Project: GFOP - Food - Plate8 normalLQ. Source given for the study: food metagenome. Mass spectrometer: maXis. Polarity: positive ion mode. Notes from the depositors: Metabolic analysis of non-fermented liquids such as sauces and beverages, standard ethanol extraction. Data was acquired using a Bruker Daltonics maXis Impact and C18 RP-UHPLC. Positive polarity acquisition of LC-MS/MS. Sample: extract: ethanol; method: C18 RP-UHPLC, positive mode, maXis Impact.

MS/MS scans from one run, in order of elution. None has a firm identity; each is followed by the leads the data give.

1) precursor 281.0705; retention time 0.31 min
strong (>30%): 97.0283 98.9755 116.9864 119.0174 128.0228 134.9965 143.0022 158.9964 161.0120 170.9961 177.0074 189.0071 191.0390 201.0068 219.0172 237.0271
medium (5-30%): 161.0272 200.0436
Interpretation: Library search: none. No confident formula. Losses from the precursor: C6H10O5 to 119.0174. By mass alone: 97.0283 C5H5O2+.

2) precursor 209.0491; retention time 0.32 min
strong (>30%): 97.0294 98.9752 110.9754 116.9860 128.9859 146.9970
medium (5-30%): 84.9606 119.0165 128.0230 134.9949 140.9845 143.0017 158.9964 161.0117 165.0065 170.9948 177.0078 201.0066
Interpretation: Reads as calcium adduct ion (CaC6H16NO2Cl+). Confidence 0.73.

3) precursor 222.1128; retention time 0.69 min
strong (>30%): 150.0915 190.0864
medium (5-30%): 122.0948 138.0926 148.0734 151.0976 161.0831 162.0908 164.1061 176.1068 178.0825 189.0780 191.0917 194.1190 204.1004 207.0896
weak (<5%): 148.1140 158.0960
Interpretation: C12H16NO3+; most likely C12H15NO3 as [M+H]+. No structure assigned. Confidence 0.87.
Annotated peaks: 150.0915: C9H12NO+ (C3H4O2 lost) | 158.0960: C11H12N+ (CH2O2 + H2O lost) | 161.0831: C10H11NO+• | 162.0908: C10H12NO+ (C2H4O2 lost) | 164.1061: C10H14NO+ (C2H2O2 lost) | 176.1068: C11H14NO+ (CH2O2 lost) | 190.0864: C11H12NO2+ (CH4O lost)

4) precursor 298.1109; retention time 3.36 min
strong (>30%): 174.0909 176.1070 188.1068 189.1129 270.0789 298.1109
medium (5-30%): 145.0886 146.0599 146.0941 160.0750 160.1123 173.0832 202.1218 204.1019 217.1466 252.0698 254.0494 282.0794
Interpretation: Ion formula probably C14H20NO4S+. Confidence 0.70.
Annotated peaks: 145.0886: C10H11N+• | 146.0599: C9H8NO+ | 160.0750: C10H10NO+ | 160.1123: C11H14N+ | 173.0832: C11H11NO+• | 174.0909: C11H12NO+ | 176.1070: C11H14NO+ | 188.1068: C12H14NO+ | 202.1218: C13H16NO+ (CH4O3S lost) | 204.1019: C12H14NO2+ (C2H6O2S lost) | 217.1466: C14H19NO+• | 252.0698: C12H14NO3S+ (C2H6O lost) | 270.0789: C12H16NO4S+ (C2H4 lost) | 282.0794: C13H16NO4S+ (CH4 lost) | 298.1109: precursor

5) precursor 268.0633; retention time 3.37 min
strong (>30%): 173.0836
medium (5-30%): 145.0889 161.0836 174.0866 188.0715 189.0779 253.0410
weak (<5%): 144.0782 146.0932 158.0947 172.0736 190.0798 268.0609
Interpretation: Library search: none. Ranked ion formulas (unconfirmed): C12H14NO4S+ (64% of fragment height). If right, neutral C12H13NO4S, [M+H]+.

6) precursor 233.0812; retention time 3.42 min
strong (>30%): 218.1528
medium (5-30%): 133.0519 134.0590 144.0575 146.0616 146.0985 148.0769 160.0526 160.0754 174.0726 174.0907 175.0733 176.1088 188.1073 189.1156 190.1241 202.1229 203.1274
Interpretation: Ion formula probably C13H13O4+. This spectrum alone may not be enough to confirm it. Much of the strong signal is not assigned to this ion.

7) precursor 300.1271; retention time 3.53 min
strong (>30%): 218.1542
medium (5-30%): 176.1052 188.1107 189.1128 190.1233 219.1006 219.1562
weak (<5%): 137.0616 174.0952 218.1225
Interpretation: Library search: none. Ranked ion formulas (unconfirmed): C14H22NO4S+ (67% of fragment height).

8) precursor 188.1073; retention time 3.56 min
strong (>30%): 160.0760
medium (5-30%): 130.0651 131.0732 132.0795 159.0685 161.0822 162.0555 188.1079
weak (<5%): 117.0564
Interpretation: C12H14NO+; most likely C12H13NO as [M+H]+. No structure assigned. Confidence 0.71.
Annotated peaks: 130.0651: C9H8N+ (C3H6O lost) | 131.0732: C9H9N+• | 160.0760: C10H10NO+ (C2H4 lost) | 188.1079: precursor
Chance of each structure: 6-ethoxy-2-methylquinoline, CCOc1ccc2nc(C)ccc2c1 as [M+H]+ (17%) | CCOc1ccc2c(ccc[n+]2C)c1 as [M]+ (in silico) (10%) | 6-ethoxy-2-methylisoquinolin-2-ium, CCOc1ccc2c[n+](C)ccc2c1 as [M]+ (4%) | other (69%)

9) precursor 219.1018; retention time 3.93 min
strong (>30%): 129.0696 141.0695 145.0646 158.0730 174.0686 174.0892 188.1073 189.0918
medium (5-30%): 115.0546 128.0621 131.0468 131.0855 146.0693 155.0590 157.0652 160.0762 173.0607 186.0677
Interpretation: The ion is C13H15O3+.

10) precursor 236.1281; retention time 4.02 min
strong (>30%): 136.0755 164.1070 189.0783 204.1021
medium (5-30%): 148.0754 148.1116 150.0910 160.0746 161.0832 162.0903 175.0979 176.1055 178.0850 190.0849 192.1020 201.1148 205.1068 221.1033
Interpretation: C13H18NO3+; most likely C13H17NO3 as [M+H]+. No structure assigned. Confidence 0.83.
Annotated peaks: 136.0755: C8H10NO+ | 148.0754: C9H10NO+ (C4H8O2 lost) | 148.1116: C10H14N+ (C3H4O3 lost) | 150.0910: C9H12NO+ (C4H6O2 lost) | 161.0832: C10H11NO+• | 162.0903: C10H12NO+ (C3H6O2 lost) | 164.1070: C10H14NO+ (C3H4O2 lost) | 189.0783: C11H11NO2+• | 192.1020: C11H14NO2+ (C2H4O lost) | 201.1148: C13H15NO+• | 204.1021: C12H14NO2+ (CH4O lost)

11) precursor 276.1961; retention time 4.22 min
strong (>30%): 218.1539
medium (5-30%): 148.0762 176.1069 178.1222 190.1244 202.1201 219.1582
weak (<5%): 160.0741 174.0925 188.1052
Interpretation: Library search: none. Ranked ion formulas (unconfirmed): C17H26NO2+ (46% of fragment height). If right, neutral C17H25NO2, [M+H]+. Assuming C17H26NO2+: peaks explained: 218.1539 C14H20NO+, 178.1222 C11H16NO+, 176.1069 C11H14NO+, 148.0762 C9H10NO+.

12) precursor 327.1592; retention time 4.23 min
strong (>30%): 137.0597
medium (5-30%): 103.0539 131.0479 133.0634 135.0757 138.0636 145.0667 163.0757 171.0805
weak (<5%): 94.0402 122.0378 151.0717
Interpretation: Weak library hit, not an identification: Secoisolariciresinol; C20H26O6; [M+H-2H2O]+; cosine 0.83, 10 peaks. No confident formula. By mass alone: 103.0539 C8H7+.

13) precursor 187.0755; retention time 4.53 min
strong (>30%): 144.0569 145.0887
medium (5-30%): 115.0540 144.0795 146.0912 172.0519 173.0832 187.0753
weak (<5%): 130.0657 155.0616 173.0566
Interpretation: Ion formula probably C12H11O2+. This spectrum alone may not be enough to confirm it.

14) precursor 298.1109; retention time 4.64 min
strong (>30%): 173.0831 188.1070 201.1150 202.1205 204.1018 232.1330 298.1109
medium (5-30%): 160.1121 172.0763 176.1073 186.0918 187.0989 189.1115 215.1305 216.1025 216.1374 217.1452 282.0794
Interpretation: Ion formula probably C14H20NO4S+. Confidence 0.69.
Annotated peaks: 160.1121: C11H14N+ | 172.0763: C11H10NO+ | 173.0831: C11H11NO+• | 176.1073: C11H14NO+ | 186.0918: C12H12NO+ | 187.0989: C12H13NO+• | 188.1070: C12H14NO+ | 201.1150: C13H15NO+• | 204.1018: C12H14NO2+ (C2H6O2S lost) | 215.1305: C14H17NO+• | 216.1025: C13H14NO2+ (CH6O2S lost) | 216.1374: C14H18NO+ (H2O3S lost) | 217.1452: C14H19NO+• | 232.1330: C14H18NO2+ (H2O2S lost) | 282.0794: C13H16NO4S+ (CH4 lost) | 298.1109: precursor

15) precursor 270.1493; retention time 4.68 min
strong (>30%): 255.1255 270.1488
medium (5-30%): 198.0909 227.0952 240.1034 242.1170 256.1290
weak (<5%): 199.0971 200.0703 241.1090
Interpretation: C17H20NO2+; most likely C17H19NO2 as [M+H]+. No structure assigned. Confidence 0.85.
Annotated peaks: 198.0909: C13H12NO+ (C4H8O lost) | 242.1170: C15H16NO2+ (C2H4 lost) | 255.1255: C16H17NO2+• | 270.1488: precursor

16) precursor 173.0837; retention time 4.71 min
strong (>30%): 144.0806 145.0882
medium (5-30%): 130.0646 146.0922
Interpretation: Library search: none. No confident formula. Losses from the precursor: CO to 145.0882. By mass alone: 144.0806 C10H10N+, 130.0646 C9H8N+.

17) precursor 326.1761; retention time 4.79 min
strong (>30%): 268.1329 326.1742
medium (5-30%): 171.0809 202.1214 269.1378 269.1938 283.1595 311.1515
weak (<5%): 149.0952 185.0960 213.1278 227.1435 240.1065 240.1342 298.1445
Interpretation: Ion formula probably C20H24NO3+. Confidence 0.51.
Annotated peaks: 171.0809: C12H11O+ | 227.1435: C16H19O+ (C4H5NO2 lost) | 268.1329: C17H18NO2+ (C3H6O lost) | 311.1515: C19H21NO3+• | 326.1742: precursor

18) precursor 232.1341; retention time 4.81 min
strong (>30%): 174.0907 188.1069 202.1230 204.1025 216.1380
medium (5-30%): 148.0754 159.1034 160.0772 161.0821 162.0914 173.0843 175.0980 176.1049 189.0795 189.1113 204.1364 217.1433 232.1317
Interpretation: Ion formula probably C14H18NO2+. This spectrum alone may not be enough to confirm it. Confidence 0.57.
Annotated peaks: 148.0754: C9H10NO+ (C5H8O lost) | 159.1034: C11H13N+• | 162.0914: C10H12NO+ (C4H6O lost) | 173.0843: C11H11NO+• | 174.0907: C11H12NO+ (C3H6O lost) | 188.1069: C12H14NO+ (C2H4O lost) | 202.1230: C13H16NO+ (CH2O lost) | 204.1025: C12H14NO2+ (C2H4 lost) | 232.1317: precursor

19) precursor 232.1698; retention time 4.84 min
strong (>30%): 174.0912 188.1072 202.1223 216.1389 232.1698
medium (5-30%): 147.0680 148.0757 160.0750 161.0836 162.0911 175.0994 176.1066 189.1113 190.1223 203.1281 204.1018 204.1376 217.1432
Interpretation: C15H22NO+; most likely C15H21NO as [M+H]+. No structure assigned. Confidence 0.83.
Annotated peaks: 148.0757: C9H10NO+ (C6H12 lost) | 160.0750: C10H10NO+ (C5H12 lost) | 161.0836: C10H11NO+• | 162.0911: C10H12NO+ (C5H10 lost) | 174.0912: C11H12NO+ (C4H10 lost) | 176.1066: C11H14NO+ (C4H8 lost) | 188.1072: C12H14NO+ (C3H8 lost) | 190.1223: C12H16NO+ (C3H6 lost) | 202.1223: C13H16NO+ (C2H6 lost) | 204.1376: C13H18NO+ (C2H4 lost) | 216.1389: C14H18NO+ (CH4 lost) | 232.1698: precursor
Chance of each structure for C15H21NO [M+H]+: 6-ethoxy-1,2,2,4-tetramethylquinoline, CCOc1ccc2c(c1)C(C)=CC(C)(C)N2C (11%) | other (89%)

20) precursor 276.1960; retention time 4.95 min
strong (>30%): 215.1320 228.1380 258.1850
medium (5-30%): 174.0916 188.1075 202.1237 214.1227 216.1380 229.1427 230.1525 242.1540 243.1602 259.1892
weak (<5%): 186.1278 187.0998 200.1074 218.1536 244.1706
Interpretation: C17H26NO2+; most likely C17H25NO2 as [M+H]+. No structure assigned. Confidence 0.87.
Annotated peaks: 174.0916: C11H12NO+ | 188.1075: C12H14NO+ (C5H12O lost) | 214.1227: C14H16NO+ (C3H10O lost) | 218.1536: C14H20NO+ (C3H6O lost) | 228.1380: C15H18NO+ (C2H8O lost) | 242.1540: C16H20NO+ (CH6O lost) | 258.1850: C17H24NO+ (H2O lost)

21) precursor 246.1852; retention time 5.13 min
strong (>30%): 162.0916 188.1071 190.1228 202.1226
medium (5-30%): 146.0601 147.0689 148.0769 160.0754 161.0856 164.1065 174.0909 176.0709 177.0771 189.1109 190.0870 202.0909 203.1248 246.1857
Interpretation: C16H24NO+; most likely C16H23NO as [M+H]+. No structure assigned. Confidence 0.84.
Annotated peaks: 146.0601: C9H8NO+ | 160.0754: C10H10NO+ (C6H14 lost) | 162.0916: C10H12NO+ (C6H12 lost) | 164.1065: C10H14NO+ (C6H10 lost) | 174.0909: C11H12NO+ (C5H12 lost) | 188.1071: C12H14NO+ (C4H10 lost) | 190.1228: C12H16NO+ (C4H8 lost) | 202.1226: C13H16NO+ (C3H8 lost) | 246.1857: precursor
Chance of each structure for C16H23NO [M+H]+: CC1(C)CCN2CCC(C)(C)c3c(O)ccc1c32 (35%) | other (65%)

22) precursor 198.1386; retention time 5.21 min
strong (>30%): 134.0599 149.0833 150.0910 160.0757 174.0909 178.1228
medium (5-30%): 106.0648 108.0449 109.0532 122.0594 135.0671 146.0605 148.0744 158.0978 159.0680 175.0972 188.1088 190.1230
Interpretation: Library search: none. No confident formula.

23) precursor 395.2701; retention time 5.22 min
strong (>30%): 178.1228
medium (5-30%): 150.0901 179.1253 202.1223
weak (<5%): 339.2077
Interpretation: C25H35N2O2+; most likely C25H34N2O2 as [M+H]+. No structure assigned. Confidence 0.72.
Annotated peaks: 178.1228: C11H16NO+ | 202.1223: C13H16NO+ | 339.2077: C21H27N2O2+ (C4H8 lost)

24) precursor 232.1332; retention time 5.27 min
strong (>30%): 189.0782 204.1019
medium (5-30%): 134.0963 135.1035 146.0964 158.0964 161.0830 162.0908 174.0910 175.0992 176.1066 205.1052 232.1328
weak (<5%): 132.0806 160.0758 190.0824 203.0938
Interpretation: C14H18NO2+; most likely C14H17NO2 as [M+H]+. No structure assigned. Confidence 0.71.
Annotated peaks: 134.0963: C9H12N+ (C5H6O2 lost) | 146.0964: C10H12N+ (C4H6O2 lost) | 158.0964: C11H12N+ (C3H6O2 lost) | 161.0830: C10H11NO+• | 162.0908: C10H12NO+ (C4H6O lost) | 174.0910: C11H12NO+ (C3H6O lost) | 175.0992: C11H13NO+• | 176.1066: C11H14NO+ (C3H4O lost) | 189.0782: C11H11NO2+• | 204.1019: C12H14NO2+ (C2H4 lost) | 232.1328: precursor
Chance of each structure for C14H17NO2 [M+H]+: 6-ethoxy-2,2,4-trimethylquinolin-8-one, CCOC1=CC(=O)C2=NC(C)(C)C=C(C)C2=C1 (17%) | other (83%)

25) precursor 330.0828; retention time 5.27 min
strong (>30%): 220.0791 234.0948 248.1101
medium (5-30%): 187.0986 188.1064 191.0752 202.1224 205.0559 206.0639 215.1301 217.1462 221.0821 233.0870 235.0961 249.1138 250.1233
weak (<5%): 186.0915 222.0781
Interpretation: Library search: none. Ranked ion formulas (unconfirmed): C14H20NO4S2+ (76% of fragment height).
